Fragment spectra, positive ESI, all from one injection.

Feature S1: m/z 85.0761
58.066,17 <C3H8N+ loss of HCN>;
68.050,64 <C4H6N+ loss of NH3>;
77.963,9;
85.076,100 <C4H9N2+ (precursor)>
Which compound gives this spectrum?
Ion C4H9N2+, likely [M+H]+ of C4H8N2; structure open. Estimated probability 0.89. Retention time: 549 s.

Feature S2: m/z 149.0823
67.030,22 <C3H3N2+ loss of C4H6N2>;
68.027,5;
68.033,12;
68.050,10 <C4H6N+ loss of C3H3N3>;
69.045,30 <C3H5N2+ loss of C4H4N2>;
81.045,11 <C4H5N2+ loss of C3H4N2>;
83.061,20 <C4H7N2+ loss of C3H2N2>;
84.056,10 <C3H6N3+ loss of C4H3N>;
88.004,5;
93.045,6 <C5H5N2+ loss of C2H4N2>;
95.060,8 <C5H7N2+ loss of C2H2N2>;
108.055,6 <C5H6N3+ loss of C2H3N>;
109.076,18 <C6H9N2+ loss of CN2>;
110.072,68 <C5H8N3+ loss of C2HN>;
111.079,100;
122.071,13 <C6H8N3+ loss of HCN>;
124.087,22;
134.071,21
Which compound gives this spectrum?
Tentative composition C7H9N4+. Estimated probability 0.90. Retention time: 550 s.

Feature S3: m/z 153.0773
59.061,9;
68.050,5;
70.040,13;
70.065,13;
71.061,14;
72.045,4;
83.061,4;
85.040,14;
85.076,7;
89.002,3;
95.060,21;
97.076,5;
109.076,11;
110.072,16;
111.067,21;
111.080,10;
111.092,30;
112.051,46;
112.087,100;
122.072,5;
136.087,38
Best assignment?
Tentative composition C6H9N4O+. Retention time: 551 s.

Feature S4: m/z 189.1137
50.958,3;
66.034,7 <C4H4N+ loss of C6H9N3>;
67.029,49 <C3H3N2+ loss of C7H10N2>;
80.050,24 <C5H6N+ loss of C5H7N3>;
81.045,7 <C4H5N2+ loss of C6H8N2>;
83.060,5 <C4H7N2+ loss of C6H6N2>;
107.060,18 <C6H7N2+ loss of C4H6N2>;
108.056,18 <C5H6N3+ loss of C5H7N>;
108.069,5;
108.904,4;
109.040,4;
109.076,4 <C6H9N2+ loss of C4H4N2>;
110.071,5 <C5H8N3+ loss of C5H5N>;
122.072,6 <C6H8N3+ loss of C4H5N>;
124.087,4;
132.055,5 <C7H6N3+ loss of C3H7N>;
132.987,6;
148.087,32 <C8H10N3+ loss of C2H3N>;
148.996,16;
149.012,4;
149.082,100 <C7H9N4+ loss of C3H4>;
150.090,15 <C7H10N4+•>;
163.097,9 <C8H11N4+ loss of C2H2>;
164.118,4;
167.007,15;
173.082,16 <C9H9N4+ loss of CH4>;
189.114,13 <C10H13N4+ (precursor)>
Best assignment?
The ion is C10H13N4+. This scan alone may not settle the call. Estimated probability 0.95. Retention time: 551 s.

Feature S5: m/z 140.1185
56.050,13 <C3H6N+ loss of C4H8N2>;
57.045,14 <C2H5N2+ loss of C5H9N>;
58.029,61;
58.066,7 <C3H8N+ loss of C4H6N2>;
59.061,5 <C2H7N2+ loss of C5H7N>;
60.045,3;
71.061,5 <C3H7N2+ loss of C4H7N>;
73.076,4 <C3H9N2+ loss of C4H5N>;
81.045,11 <C4H5N2+ loss of C3H9N>;
82.065,9 <C5H8N+ loss of C2H6N2>;
84.081,4 <C5H10N+ loss of C2H4N2>;
85.076,4 <C4H9N2+ loss of C3H5N>;
89.044,3;
95.061,25 <C5H7N2+ loss of C2H7N>;
97.076,13 <C5H9N2+ loss of C2H5N>;
98.047,10;
98.071,100 <C4H8N3+ loss of C3H6>;
99.056,24;
99.075,4;
99.092,10 <C5H11N2+ loss of C2H3N>;
111.092,4;
112.087,9 <C5H10N3+ loss of C2H4>;
116.972,14;
122.072,42;
123.074,5;
123.092,24 <C7H11N2+ loss of NH3>;
140.119,46 <C7H14N3+ (precursor)>
What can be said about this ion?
Ion C7H14N3+, likely [M+H]+ of C7H13N3; structure open. Estimated probability 0.84. Retention time: 560 s.

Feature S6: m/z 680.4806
57.070,7 <C4H9+>;
71.031,3;
383.141,6 <C22H24O4P+>;
439.204,30 <C26H32O4P+>;
441.406,3;
495.266,100 <C30H40O4P+ loss of C12H27N>;
496.268,15;
551.330,23 <C34H48O4P+ loss of C8H19N>;
552.333,7;
586.698,3
What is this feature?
[M+NH4]+ of C42H63O4P; a weak lead is Tris(2,4-di-tert-butylphenyl)phosphate, CC(C)(C)c1ccc(OP(=O)(Oc2ccc(C(C)(C)C)cc2C(C)(C)C)Oc2ccc(C(C)(C)C)cc2C(C)(C)C)c(C(C)(C)C)c1 or something close to it. Estimated probability 0.62. Retention time: 571 s.
Ranked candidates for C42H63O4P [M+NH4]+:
  Tris(2,4-di-tert-butylphenyl)phosphate, CC(C)(C)c1ccc(OP(=O)(Oc2ccc(C(C)(C)C)cc2C(C)(C)C)Oc2ccc(C(C)(C)C)cc2C(C)(C)C)c(C(C)(C)C)c1 0.47
  tris(3,5-ditert-butylphenyl) phosphate, CC(C)(C)c1cc(OP(=O)(Oc2cc(C(C)(C)C)cc(C(C)(C)C)c2)Oc2cc(C(C)(C)C)cc(C(C)(C)C)c2)cc(C(C)(C)C)c1 0.03
  something else 0.50

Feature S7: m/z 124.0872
56.050,8 <C3H6N+ loss of C3H4N2>;
58.066,27 <C3H8N+ loss of C3H2N2>;
59.061,46 <C2H7N2+ loss of C4H3N>;
62.006,4;
63.961,4;
68.050,59 <C4H6N+ loss of C2H4N2>;
69.045,7 <C3H5N2+ loss of C3H5N>;
70.065,21 <C4H8N+ loss of C2H2N2>;
81.045,18 <C4H5N2+ loss of C2H5N>;
82.065,30 <C5H8N+ loss of CH2N2>;
83.056,6;
83.060,27 <C4H7N2+ loss of C2H3N>;
84.044,15;
84.056,9 <C3H6N3+ loss of C3H4>;
84.064,23;
84.081,21 <C5H10N+ loss of CN2>;
85.040,10;
85.076,89 <C4H9N2+ loss of C2HN>;
86.084,37;
97.076,12 <C5H9N2+ loss of HCN>;
99.092,13;
108.064,8;
109.076,100;
111.091,6
Annotation?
The ion is C6H10N3+. Estimated probability 0.92. Retention time: 574 s.

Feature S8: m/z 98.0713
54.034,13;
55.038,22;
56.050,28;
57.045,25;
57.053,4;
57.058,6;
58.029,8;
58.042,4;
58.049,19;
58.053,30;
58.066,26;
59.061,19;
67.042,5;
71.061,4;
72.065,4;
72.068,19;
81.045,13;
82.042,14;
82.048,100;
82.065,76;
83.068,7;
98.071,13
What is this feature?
The ion is C4H8N3+. Much of the strong signal is not assigned to this ion. Retention time: 578 s.

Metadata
Organism: Homo sapiens
Acquired on: Q Exactive
Preparation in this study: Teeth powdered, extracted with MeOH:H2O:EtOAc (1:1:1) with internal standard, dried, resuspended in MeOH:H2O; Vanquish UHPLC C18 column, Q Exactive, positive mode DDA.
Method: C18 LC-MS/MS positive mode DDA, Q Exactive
Treatment: no bleaching (control)
Material: tooth crown (enamel and dentin)
Data set: phase 3 300 human teeth samples
Keywords: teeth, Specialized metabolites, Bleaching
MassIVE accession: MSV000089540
